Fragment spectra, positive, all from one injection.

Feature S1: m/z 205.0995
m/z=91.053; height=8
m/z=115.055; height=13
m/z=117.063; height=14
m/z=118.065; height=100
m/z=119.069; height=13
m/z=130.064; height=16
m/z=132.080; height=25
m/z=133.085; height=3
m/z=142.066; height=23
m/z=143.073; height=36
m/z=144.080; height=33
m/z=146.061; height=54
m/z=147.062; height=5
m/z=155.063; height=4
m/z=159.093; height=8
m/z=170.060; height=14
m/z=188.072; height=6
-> Likely Tryptophan, NC(Cc1c[nH]c2ccccc12)C(=O)O (C11H12N2O2, [M+H]+). Class: Indoles and derivatives. It comes off at 0.5 min.
Annotated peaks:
m/z 91.053 C7H7+
m/z 115.055 C9H7+ (C2H6N2O2 lost)
m/z 118.065 C8H8N+ (*c1c[nH]c2ccccc12)
m/z 130.064 C9H8N+ indolylmethyl (quinolinium)
m/z 132.080 C9H10N+ (*Cc1c[nH]c2ccccc12)
m/z 142.066 C10H8N+ (CH5NO2 lost)
m/z 144.080 C10H10N+ (CH3NO2 lost)
m/z 146.061 C9H8NO+ (C2H5NO lost)
m/z 159.093 C10H11N2+ tryptophan immonium
m/z 170.060 C11H8NO+ (H2O + NH3 lost)
m/z 188.072 C11H10NO2+ (NH3 lost)
Possible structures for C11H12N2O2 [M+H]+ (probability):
Tryptophan, NC(Cc1c[nH]c2ccccc12)C(=O)O 72%
not listed 28%

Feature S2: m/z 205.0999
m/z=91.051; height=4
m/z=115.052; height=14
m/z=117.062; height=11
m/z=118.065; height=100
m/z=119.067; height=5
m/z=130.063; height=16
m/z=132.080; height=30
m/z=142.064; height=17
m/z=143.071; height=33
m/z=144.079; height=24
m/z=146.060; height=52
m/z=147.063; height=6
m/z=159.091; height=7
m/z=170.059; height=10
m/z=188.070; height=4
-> Likely Tryptophan, NC(Cc1c[nH]c2ccccc12)C(=O)O (C11H12N2O2, [M+H]+). Class: Indoles and derivatives. It comes off at 1.0 min.
Annotated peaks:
m/z 91.051 C2H7N2O2+
m/z 115.052 C9H7+ (C2H6N2O2 lost)
m/z 118.065 C8H8N+ (*c1c[nH]c2ccccc12)
m/z 130.063 C9H8N+ indolylmethyl (quinolinium)
m/z 132.080 C9H10N+ (*Cc1c[nH]c2ccccc12)
m/z 142.064 C10H8N+ (CH5NO2 lost)
m/z 144.079 C10H10N+ (CH3NO2 lost)
m/z 146.060 C9H8NO+ (C2H5NO lost)
m/z 159.091 C10H11N2+ tryptophan immonium
m/z 170.059 C11H8NO+ (H2O + NH3 lost)
Possible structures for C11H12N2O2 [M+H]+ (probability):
Tryptophan, NC(Cc1c[nH]c2ccccc12)C(=O)O 72%
not listed 28%

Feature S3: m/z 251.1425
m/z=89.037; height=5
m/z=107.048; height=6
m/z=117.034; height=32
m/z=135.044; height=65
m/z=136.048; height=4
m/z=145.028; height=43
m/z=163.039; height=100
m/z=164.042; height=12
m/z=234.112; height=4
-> Likely Caffeoyl putrescin, NCCCCNC(=O)C=Cc1ccc(O)c(O)c1 (C13H18N2O3, [M+H]+). Class: Cinnamic acids and derivatives. It comes off at 1.1 min.
Annotated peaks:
m/z 89.037 C7H5+
m/z 107.048 C7H7O+
m/z 117.034 C8H5O+
m/z 135.044 C8H7O2+ (*C=Cc1ccc(O)c(O)c1)
m/z 163.039 C9H7O3+ caffeoyl acylium
Possible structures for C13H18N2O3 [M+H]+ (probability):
Caffeoyl putrescin, NCCCCNC(=O)C=Cc1ccc(O)c(O)c1 88%
not listed 12%

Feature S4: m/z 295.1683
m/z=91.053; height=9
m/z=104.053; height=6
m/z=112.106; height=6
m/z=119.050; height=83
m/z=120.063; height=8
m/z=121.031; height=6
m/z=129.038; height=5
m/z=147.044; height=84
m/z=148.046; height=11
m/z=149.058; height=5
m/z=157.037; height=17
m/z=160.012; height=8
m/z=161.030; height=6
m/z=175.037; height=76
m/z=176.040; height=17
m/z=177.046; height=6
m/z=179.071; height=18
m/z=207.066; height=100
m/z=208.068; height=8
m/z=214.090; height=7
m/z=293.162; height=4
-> Likely Sinapoylputrescine, COc1cc(C=CC(=O)NCCCCN)cc(OC)c1O (C15H22N2O4, [M+H]+). It comes off at 1.7 min.
Annotated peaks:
m/z 91.053 C7H7+ benzyl/tropylium
m/z 119.050 C8H7O+
m/z 147.044 C9H7O2+ coumaroyl acylium
m/z 149.058 C9H9O2+
m/z 179.071 C10H11O3+ (*C=Cc1cc(OC)c(O)c(OC)c1)
m/z 207.066 C11H11O4+ (*C(=O)C=Cc1cc(OC)c(O)c(OC)c1)
Possible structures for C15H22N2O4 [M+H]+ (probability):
Sinapoylputrescine, COc1cc(C=CC(=O)NCCCCN)cc(OC)c1O 76%
not listed 24%

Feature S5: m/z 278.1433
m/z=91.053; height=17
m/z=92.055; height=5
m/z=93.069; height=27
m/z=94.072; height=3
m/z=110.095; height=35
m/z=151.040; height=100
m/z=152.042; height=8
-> [M+H]+ of C15H19NO4; best candidate, uncertain: Convolidine, COc1cc(C(=O)OC2CC3CCC(C2)N3)ccc1O. Class: Benzene and substituted derivatives. It comes off at 1.8 min.
Annotated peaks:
m/z 91.053 C7H7+
m/z 93.069 C7H9+
m/z 110.095 C7H12N+
m/z 151.040 C8H7O3+
Possible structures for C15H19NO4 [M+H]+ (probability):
Convolidine, COc1cc(C(=O)OC2CC3CCC(C2)N3)ccc1O 59%
not listed 41%

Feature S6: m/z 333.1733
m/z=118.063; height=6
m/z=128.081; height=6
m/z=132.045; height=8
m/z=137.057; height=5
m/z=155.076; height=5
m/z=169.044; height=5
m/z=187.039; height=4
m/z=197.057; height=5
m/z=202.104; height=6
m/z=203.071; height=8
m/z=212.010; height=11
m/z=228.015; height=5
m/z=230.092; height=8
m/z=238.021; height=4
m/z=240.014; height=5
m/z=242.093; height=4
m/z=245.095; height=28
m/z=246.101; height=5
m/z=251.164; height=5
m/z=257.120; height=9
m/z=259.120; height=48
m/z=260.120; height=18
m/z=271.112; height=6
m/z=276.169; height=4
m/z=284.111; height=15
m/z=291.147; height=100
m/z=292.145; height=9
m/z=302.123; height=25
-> Reads as metal adduct ion. It comes off at 2.0 min.

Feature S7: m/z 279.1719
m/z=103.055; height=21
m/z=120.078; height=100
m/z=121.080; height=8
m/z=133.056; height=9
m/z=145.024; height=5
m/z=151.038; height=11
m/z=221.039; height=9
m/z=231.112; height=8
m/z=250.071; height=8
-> [M+H]+ of C15H22N2O3; a weak lead is 2-[[(2S)-2-amino-3-phenylpropanoyl]amino]hexanoic acid, CCCCC(NC(=O)C(N)Cc1ccccc1)C(=O)O or something close to it. Class: Carboxylic acids and derivatives. It comes off at 2.0 min.
Annotated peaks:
m/z 103.055 C8H7+
m/z 151.038 C8H7O3+
m/z 231.112 C13H15N2O2+ (C2H8O lost)

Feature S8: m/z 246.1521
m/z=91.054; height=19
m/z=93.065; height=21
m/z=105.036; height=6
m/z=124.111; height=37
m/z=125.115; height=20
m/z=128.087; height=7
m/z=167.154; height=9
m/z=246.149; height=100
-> Tentative composition C15H20NO2+. A better scan would help confirm this. It comes off at 2.2 min.

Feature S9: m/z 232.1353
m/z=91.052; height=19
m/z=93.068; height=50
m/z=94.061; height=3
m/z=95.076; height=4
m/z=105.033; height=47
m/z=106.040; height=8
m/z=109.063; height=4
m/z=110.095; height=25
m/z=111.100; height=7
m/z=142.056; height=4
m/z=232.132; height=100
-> Ion C14H18NO2+, likely [M+H]+ of C14H17NO2; structure open. A better scan would help confirm this. It comes off at 2.3 min.
Annotated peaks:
m/z 105.033 C7H5O+
m/z 110.095 C7H12N+
m/z 232.132 C14H18NO2+ (precursor)
Possible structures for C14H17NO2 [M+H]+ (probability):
[(1R,5S)-8-azabicyclo[3.2.1]octan-3-yl] benzoate, O=C(OC1CC2CCC(C1)N2)c1ccccc1 49%
not listed 51%

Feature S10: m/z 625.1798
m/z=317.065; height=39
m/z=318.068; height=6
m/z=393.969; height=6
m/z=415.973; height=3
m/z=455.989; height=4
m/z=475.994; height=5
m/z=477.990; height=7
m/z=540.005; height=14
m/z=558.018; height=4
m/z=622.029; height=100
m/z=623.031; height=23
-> Composition C28H33O16+; not identified further. Much of the strong signal is not assigned to this ion. It comes off at 2.5 min.

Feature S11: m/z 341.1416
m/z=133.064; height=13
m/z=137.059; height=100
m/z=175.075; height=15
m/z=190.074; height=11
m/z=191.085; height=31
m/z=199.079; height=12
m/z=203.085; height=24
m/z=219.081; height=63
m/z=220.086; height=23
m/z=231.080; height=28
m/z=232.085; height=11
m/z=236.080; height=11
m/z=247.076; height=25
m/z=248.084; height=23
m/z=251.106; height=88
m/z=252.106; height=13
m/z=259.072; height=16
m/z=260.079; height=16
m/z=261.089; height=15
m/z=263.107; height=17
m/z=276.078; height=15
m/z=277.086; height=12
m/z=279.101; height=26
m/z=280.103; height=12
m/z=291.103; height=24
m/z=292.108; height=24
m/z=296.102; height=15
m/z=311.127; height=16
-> Composition C20H21O5+; not identified further. A better scan would help confirm this. It comes off at 2.8 min.
Annotated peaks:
m/z 133.064 C9H9O+
m/z 137.059 C8H9O2+
m/z 175.075 C11H11O2+
m/z 191.085 C15H11+
m/z 203.085 C16H11+
m/z 219.081 C16H11O+
m/z 231.080 C17H11O+
m/z 247.076 C17H11O2+ (C3H10O3 lost)
m/z 251.106 C17H15O2+ (C3H6O3 lost)
m/z 259.072 C18H11O2+ (C2H10O3 lost)
m/z 261.089 C18H13O2+ (C2H8O3 lost)
m/z 263.107 C18H15O2+ (C2H6O3 lost)
m/z 277.086 C18H13O3+ (C2H8O2 lost)
m/z 279.101 C18H15O3+ (C2H6O2 lost)
m/z 291.103 C19H15O3+ (CH6O2 lost)
m/z 311.127 C19H19O4+ (CH2O lost)
Possible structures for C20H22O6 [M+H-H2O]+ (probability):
Dehydrodiconiferyl alcohol, COc1cc(C2Oc3c(OC)cc(C=CCO)cc3C2CO)ccc1O 8%
COc1cc(C2Oc3cc(C=CCO)cc(OC)c3C2CO)ccc1O 3%
not listed 89%

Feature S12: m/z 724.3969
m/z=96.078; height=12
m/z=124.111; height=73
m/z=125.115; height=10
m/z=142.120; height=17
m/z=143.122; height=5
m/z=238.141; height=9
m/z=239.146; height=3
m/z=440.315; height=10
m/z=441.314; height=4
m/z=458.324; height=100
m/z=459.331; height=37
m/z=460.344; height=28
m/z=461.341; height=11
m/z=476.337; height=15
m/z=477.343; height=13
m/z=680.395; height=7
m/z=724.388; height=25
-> Tentative composition C37H58NO13+. It comes off at 2.8 min.
Annotated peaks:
m/z 124.111 C8H14N+
m/z 440.315 C28H42NO3+
m/z 458.324 C28H44NO4+
m/z 460.344 C28H46NO4+
m/z 461.341 C32H45O2+
m/z 476.337 C28H46NO5+
m/z 477.343 C25H49O8+
m/z 680.395 C36H58NO11+ (CO2 lost)
m/z 724.388 C37H58NO13+ (precursor)

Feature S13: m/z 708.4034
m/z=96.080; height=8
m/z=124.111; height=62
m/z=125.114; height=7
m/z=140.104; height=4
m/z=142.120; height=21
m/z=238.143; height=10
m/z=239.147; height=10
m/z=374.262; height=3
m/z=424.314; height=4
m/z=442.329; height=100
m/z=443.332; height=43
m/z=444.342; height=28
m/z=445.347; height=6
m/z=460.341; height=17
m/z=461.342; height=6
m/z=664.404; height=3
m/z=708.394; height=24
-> Tentative composition C37H58NO12+. It comes off at 3.3 min.
Annotated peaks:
m/z 96.080 C6H10N+
m/z 124.111 C8H14N+
m/z 238.143 C13H20NO3+
m/z 239.147 C10H23O6+
m/z 460.341 C28H46NO4+
m/z 708.394 C37H58NO12+ (precursor)

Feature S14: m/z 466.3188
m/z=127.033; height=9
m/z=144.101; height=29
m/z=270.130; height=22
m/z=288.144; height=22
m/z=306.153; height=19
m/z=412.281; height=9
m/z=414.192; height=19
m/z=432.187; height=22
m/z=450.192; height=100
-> Tentative composition C26H44NO6+. A better scan would help confirm this. Much of the strong signal is not assigned to this ion. It comes off at 3.7 min.

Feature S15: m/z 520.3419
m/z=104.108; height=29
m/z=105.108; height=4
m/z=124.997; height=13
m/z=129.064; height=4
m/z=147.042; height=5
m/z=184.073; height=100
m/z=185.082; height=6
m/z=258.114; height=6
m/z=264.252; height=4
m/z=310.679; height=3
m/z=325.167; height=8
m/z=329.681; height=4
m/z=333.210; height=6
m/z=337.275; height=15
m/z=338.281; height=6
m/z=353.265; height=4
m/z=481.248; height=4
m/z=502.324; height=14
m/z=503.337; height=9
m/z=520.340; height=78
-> Ion C26H51NO7P+, likely [M+H]+ of C26H50NO7P; structure open. Class: Glycerophospholipids. It comes off at 5.1 min.
Annotated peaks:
m/z 104.108 C5H14NO+
m/z 184.073 C5H15NO4P+
m/z 185.082 C9H13O4+
m/z 258.114 C15H16NO3+
m/z 337.275 C21H37O3+
m/z 502.324 C26H49NO6P+ (H2O lost)
m/z 520.340 C26H51NO7P+ (precursor)

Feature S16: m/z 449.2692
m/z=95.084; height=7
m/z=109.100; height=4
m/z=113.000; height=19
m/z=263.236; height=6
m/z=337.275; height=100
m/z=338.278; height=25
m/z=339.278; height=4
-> [M+H]+ of C22H41O7P; a weak lead is CCCCCC=CCC=CCCCCCCCC(=O)OCC(O)COP(=O)(O)OC or something close to it. Class: Glycerophospholipids. It comes off at 5.4 min.
Annotated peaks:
m/z 95.084 C7H11+
m/z 109.100 C8H13+
m/z 113.000 CH6O4P+
m/z 263.236 C18H31O+
m/z 337.275 C21H37O3+
Possible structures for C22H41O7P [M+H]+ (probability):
CCCCCC=CCC=CCCCCCCCC(=O)OCC(O)COP(=O)(O)OC 60%
CCCCCC=CCC=CCCCCCCCC(=O)OC(CO)COP(=O)(O)OC (in silico) 4%
not listed 36%

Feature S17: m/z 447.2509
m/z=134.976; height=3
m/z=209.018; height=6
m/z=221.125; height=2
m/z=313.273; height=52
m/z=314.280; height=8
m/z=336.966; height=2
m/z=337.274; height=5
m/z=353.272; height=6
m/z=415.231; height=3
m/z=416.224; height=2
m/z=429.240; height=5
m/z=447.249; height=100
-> [M+Na]+ of C20H41O7P; a weak lead is CCCCCCCCCCCCCCCC(=O)OCC(O)COP(=O)(O)OC or something close to it. It comes off at 5.7 min.
Annotated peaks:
m/z 313.273 C19H37O3+
m/z 337.274 C19H38NaO3+
m/z 429.240 C20H39NaO6P+ (H2O lost)
m/z 447.249 C20H41NaO7P+ (precursor)
Possible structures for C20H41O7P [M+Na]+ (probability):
CCCCCCCCCCCCCCCC(=O)OCC(O)COP(=O)(O)OC 67%
not listed 33%

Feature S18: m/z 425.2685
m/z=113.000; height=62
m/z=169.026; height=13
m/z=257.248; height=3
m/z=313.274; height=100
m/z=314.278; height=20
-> [M+H]+ of C20H41O7P; a weak lead is CCCCCCCCCCCCCCCC(=O)OCC(O)COP(=O)(O)OC or something close to it. It comes off at 5.7 min.
Annotated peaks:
m/z 113.000 CH6O4P+
m/z 169.026 C4H10O5P+
m/z 313.274 C19H37O3+
Possible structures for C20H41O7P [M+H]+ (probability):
CCCCCCCCCCCCCCCC(=O)OCC(O)COP(=O)(O)OC 60%
CCCCCCCCCCCCCCCC(=O)OC(CO)COP(=O)(O)OC (in silico) 5%
not listed 35%

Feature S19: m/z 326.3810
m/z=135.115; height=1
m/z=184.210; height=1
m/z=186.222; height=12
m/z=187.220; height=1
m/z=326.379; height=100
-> [M]+ of C22H48N; probably Didecyl-dimethylammonium, CCCCCCCCCC[N+](C)(C)CCCCCCCCCC or a near isomer. A better scan would help confirm this. It comes off at 6.1 min.
Annotated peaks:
m/z 186.222 C12H28N+
m/z 326.379 C22H48N+ (precursor)
Possible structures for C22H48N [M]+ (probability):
Didecyl-dimethylammonium, CCCCCCCCCC[N+](C)(C)CCCCCCCCCC 77%
not listed 23%

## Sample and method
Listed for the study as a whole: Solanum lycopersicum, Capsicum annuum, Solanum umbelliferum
MS platform: micrOTOF-Q II
Fruit state: green
Material: fruit
Extract: ethyl acetate:methanol:water 2:2:1
Title: 3D Nightshades MTQ
